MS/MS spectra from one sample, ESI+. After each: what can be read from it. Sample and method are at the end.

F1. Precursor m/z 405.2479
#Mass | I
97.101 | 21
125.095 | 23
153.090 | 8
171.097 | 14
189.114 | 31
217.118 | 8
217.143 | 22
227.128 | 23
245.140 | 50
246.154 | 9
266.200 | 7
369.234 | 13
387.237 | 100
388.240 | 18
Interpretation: Tentative composition C20H37O8+. It comes off at 4.0 min.
Peak formulas, by exact mass: 97.101 C7H13+ | 153.090 C9H13O2+ | 217.143 C11H21O4+ (C9H16O4 lost) | 227.128 C12H19O4+ (C8H18O4 lost) | 387.237 C20H35O7+ (H2O lost)

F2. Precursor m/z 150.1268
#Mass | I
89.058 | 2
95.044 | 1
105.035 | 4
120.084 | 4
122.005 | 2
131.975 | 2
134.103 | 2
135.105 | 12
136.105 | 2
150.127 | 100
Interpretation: The ion is C10H16N+. A better scan would help confirm this. It comes off at 4.3 min.

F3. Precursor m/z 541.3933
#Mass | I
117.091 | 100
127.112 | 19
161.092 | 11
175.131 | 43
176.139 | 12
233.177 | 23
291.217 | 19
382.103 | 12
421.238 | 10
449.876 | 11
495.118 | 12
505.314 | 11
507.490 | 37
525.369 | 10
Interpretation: [M+H]+ of C27H56O10, probably PPG (9), CC(O)COC(C)COC(C)COC(C)COC(C)COC(C)COC(C)COC(C)COC(C)CO. Some main peaks are unassigned, so the spectrum may be mixed. It comes off at 4.6 min.

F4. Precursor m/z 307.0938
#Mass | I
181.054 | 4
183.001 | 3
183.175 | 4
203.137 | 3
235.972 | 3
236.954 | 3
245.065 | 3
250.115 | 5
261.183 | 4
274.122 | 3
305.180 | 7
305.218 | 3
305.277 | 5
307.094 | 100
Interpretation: Tentative composition C17H16NaO4+. A better scan would help confirm this. It comes off at 4.8 min.

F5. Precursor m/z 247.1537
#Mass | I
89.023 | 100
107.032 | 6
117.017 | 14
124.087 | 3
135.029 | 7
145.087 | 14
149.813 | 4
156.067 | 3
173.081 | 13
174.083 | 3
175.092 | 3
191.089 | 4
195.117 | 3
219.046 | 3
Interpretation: C12H23O5+; most likely C12H22O5 as [M+H]+. No structure assigned. A better scan would help confirm this. It comes off at 4.7 min.
Structure candidates for C12H22O5 [M+H]+, most likely first: dibutyl (s)-malate, CCCCOC(=O)CC(O)C(=O)OCCCC (0.17) | butyl 2-(2-butoxy-2-oxoethoxy)acetate, CCCCOC(=O)COCC(=O)OCCCC (0.05) | something else (0.78)
Peak formulas, by exact mass: 89.023 C3H5O3+ (C9H18O2 lost) | 117.017 C4H5O4+ (C8H18O lost) | 135.029 C4H7O5+ (C8H16 lost) | 173.081 C8H13O4+ (C4H10O lost)

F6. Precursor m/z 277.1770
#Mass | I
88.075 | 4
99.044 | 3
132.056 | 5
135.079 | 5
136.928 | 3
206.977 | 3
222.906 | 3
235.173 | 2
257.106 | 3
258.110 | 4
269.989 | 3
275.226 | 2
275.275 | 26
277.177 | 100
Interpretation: Tentative composition C15H26NaO3+. A better scan would help confirm this. It comes off at 4.6 min.

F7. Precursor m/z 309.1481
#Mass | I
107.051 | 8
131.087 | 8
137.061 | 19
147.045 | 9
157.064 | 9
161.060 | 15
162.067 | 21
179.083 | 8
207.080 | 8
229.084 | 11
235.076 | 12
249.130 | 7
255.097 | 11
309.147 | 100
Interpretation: The ion is C20H21O3+. It comes off at 4.7 min.

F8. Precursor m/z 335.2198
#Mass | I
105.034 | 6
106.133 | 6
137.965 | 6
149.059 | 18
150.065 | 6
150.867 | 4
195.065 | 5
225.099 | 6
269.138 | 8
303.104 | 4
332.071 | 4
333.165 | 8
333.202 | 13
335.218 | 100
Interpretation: Tentative composition C18H32NaO4+. A better scan would help confirm this. It comes off at 4.7 min.

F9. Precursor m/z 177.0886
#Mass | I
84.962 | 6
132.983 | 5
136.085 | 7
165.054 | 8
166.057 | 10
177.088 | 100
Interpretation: Tentative composition C9H14NaO2+. It comes off at 4.2 min.

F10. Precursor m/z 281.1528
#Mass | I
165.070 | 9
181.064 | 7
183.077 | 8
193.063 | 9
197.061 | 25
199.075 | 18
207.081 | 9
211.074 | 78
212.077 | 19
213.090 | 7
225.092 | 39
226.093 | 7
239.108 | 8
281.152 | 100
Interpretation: C19H21O2+; most likely C19H20O2 as [M+H]+. No structure assigned. It comes off at 4.4 min.
Peak formulas, by exact mass: 165.070 C13H9+ (C6H12O2 lost) | 181.064 C13H9O+ (C6H12O lost) | 193.063 C14H9O+ (C5H12O lost) | 199.075 C13H11O2+ (C6H10 lost) | 207.081 C15H11O+ (C4H10O lost) | 211.074 C14H11O2+ (C5H10 lost) | 213.090 C14H13O2+ (C5H8 lost) | 225.092 C15H13O2+ (C4H8 lost) | 281.152 C19H21O2+ (precursor)

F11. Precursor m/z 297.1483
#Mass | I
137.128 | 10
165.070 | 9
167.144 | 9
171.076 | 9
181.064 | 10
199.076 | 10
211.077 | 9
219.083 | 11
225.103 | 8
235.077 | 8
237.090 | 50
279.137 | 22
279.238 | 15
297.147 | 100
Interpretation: The ion is C19H21O3+. It comes off at 4.7 min.

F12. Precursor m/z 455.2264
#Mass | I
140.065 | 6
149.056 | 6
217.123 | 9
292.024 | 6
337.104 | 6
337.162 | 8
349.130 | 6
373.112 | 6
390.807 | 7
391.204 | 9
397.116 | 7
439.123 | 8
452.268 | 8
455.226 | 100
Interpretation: Tentative composition C21H36NaO9+. A better scan would help confirm this. It comes off at 4.2 min.

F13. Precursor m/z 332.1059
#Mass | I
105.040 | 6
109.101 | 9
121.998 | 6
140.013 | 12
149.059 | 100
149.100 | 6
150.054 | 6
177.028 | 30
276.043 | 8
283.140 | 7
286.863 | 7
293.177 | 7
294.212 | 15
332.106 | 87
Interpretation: Tentative composition C16H18N3O3S+. It comes off at 4.3 min.
Peak formulas, by exact mass: 109.101 C8H13+ | 121.998 C4N3O2+ | 149.059 C9H9O2+ (C7H9N3OS lost) | 177.028 C8H5N2O3+ (C8H13NS lost) | 276.043 C12H10N3O3S+ (C4H8 lost) | 332.106 C16H18N3O3S+ (precursor)

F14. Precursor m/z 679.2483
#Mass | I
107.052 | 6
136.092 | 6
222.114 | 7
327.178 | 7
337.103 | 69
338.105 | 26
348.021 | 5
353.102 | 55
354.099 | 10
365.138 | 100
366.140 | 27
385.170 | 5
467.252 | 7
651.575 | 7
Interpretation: Tentative composition C35H35N8O5S+. A better scan would help confirm this. It comes off at 4.4 min.
Structure candidates for C35H34N8O5S [M+H]+, most likely first: [C-]#[N+]C(=Cc1cc2c(s1)-c1ccc(N(C)CCOC(=O)NCc3ccc(COc4nc(N)nc5nc[nH]c45)cc3)cc1C2(C)C)C(=O)OC (0.16) | COC(=O)C(C#N)=Cc1cc2c(s1)-c1ccc(N(C)CCOC(=O)NCc3ccc(COc4nc(N)nc5nc[nH]c45)cc3)cc1C2(C)C (0.09) | something else (0.75)
Peak formulas, by exact mass: 107.052 C4H11OS+

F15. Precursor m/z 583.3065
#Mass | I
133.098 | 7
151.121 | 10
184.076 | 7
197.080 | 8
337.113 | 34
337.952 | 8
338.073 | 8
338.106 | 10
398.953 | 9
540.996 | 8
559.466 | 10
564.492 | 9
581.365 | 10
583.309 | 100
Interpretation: Tentative composition C28H48NaO11+. Another ion of the same compound would help confirm this. It comes off at 4.8 min.

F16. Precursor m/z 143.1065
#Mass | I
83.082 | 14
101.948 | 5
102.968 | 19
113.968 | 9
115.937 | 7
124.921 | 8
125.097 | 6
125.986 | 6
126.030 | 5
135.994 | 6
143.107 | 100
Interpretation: C8H15O2+; most likely C8H14O2 as [M+H]+. No structure assigned. It comes off at 4.3 min.

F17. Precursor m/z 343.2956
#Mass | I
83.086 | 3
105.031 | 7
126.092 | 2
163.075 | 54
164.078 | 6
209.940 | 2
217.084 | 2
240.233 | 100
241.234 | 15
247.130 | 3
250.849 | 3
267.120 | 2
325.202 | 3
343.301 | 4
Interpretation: Tentative composition C19H39N2O3+. A better scan would help confirm this. It comes off at 4.5 min.
Peak formulas, by exact mass: 163.075 C10H11O2+ (C9H28N2O lost) | 240.233 C15H30NO+ (C4H9NO2 lost)

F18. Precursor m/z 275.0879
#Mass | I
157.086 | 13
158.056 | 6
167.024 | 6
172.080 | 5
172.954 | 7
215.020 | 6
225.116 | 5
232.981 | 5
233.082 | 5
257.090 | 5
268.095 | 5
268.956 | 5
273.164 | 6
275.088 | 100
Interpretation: Tentative composition C13H16NaO5+. Another ion of the same compound would help confirm this. It comes off at 4.1 min.

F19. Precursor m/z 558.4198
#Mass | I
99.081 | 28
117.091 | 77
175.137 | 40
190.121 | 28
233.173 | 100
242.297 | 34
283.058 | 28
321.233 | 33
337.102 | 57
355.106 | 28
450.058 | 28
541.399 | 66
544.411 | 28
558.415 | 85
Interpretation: By mass alone: 117.091 C6H13O2+, 99.081 C6H11O+. No confident formula. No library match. It comes off at 4.6 min.

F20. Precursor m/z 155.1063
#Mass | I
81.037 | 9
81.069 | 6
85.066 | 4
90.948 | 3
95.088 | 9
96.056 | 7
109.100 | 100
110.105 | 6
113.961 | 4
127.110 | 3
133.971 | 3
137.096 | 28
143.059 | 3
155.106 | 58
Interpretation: C9H15O2+; most likely C9H14O2 as [M+H]+. No structure assigned. A better scan would help confirm this. It comes off at 4.2 min.
Structure candidates for C9H14O2 [M+H]+, most likely first: 4-methyl-2-propan-2-yl-2,3-dihydropyran-6-one, CC1=CC(=O)OC(C(C)C)C1 (0.34) | 2-nonen-4-olide, CCCCCC1C=CC(=O)O1 (0.14) | 2-butan-2-yl-2,3-dihydropyran-6-one, CCC(C)C1CC=CC(=O)O1 (0.03) | 2-butyl-3-methyl-2H-furan-5-one, CCCCC1OC(=O)C=C1C (0.03) | 2-(3-methylcyclohexen-1-yl)acetic acid, CC1C=C(CC(=O)O)CCC1 (0.03) | something else (0.43)
Peak formulas, by exact mass: 109.100 C8H13+ (CH2O2 lost) | 137.096 C9H13O+ (H2O lost) | 155.106 C9H15O2+ (precursor)

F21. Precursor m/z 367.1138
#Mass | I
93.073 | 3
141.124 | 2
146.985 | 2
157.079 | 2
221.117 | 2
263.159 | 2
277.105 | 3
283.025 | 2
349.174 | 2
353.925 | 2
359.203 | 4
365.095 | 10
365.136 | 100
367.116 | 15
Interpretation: Tentative composition C19H20NaO6+. A better scan would help confirm this. Some main peaks are unassigned, so the spectrum may be mixed. It comes off at 4.3 min.

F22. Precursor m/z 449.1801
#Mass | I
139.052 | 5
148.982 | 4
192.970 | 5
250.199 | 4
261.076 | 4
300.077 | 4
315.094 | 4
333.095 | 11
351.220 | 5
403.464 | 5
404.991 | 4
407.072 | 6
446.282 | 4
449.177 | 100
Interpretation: Tentative composition C21H30NaO9+. A better scan would help confirm this. It comes off at 4.4 min.

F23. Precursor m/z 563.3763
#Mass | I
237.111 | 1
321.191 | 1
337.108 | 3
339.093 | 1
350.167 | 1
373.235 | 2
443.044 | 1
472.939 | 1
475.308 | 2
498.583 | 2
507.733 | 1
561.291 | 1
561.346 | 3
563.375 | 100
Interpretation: The ion is C27H56NaO10+. Another ion of the same compound would help confirm this. It comes off at 4.6 min.

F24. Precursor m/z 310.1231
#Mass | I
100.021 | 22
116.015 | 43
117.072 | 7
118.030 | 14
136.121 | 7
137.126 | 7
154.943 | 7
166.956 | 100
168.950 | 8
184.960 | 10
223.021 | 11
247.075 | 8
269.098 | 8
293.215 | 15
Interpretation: C12H25NO4PS+; most likely C12H24NO4PS as [M+H]+. No structure assigned. A better scan would help confirm this. It comes off at 4.3 min.
Peak formulas, by exact mass: 100.021 C4H6NS+ | 117.072 C6H13S+ (C6H12NO4P lost) | 166.956 C3H4O4PS+ (C9H21N lost)

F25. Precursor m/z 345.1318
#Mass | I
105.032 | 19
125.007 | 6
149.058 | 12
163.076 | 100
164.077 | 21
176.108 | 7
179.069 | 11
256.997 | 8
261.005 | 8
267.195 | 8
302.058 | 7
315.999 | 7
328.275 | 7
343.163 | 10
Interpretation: C19H21O6+; most likely C19H20O6 as [M+H]+. No structure assigned. A better scan would help confirm this. It comes off at 4.3 min.
Peak formulas, by exact mass: 105.032 C7H5O+ | 125.007 C2H5O6+ | 163.076 C10H11O2+ (C9H10O4 lost)

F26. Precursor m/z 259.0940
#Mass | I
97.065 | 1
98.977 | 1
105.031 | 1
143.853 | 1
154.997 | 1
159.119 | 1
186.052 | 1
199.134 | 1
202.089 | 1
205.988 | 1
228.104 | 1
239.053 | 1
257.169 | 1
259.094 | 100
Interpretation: Tentative composition C13H16NaO4+. A better scan would help confirm this. It comes off at 4.1 min.

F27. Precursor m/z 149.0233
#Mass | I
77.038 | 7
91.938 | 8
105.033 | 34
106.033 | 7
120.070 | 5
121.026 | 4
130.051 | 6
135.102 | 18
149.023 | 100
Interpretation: The ion is C8H5O3+. A better scan would help confirm this. It comes off at 4.5 min.

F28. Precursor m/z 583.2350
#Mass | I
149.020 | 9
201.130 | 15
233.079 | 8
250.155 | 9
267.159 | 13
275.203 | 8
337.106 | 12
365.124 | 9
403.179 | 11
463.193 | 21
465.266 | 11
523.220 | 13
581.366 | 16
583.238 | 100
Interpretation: Tentative composition C26H40NaO13+. A better scan would help confirm this. It comes off at 4.4 min.

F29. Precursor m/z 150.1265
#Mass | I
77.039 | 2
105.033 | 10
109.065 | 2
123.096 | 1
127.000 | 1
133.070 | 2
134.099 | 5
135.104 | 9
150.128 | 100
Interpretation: The ion is C10H16N+. It comes off at 4.8 min.

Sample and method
Source: Homo sapiens
Acquired on: maXis
Run details: material: feces
Data set: Danone fermentation study
Repository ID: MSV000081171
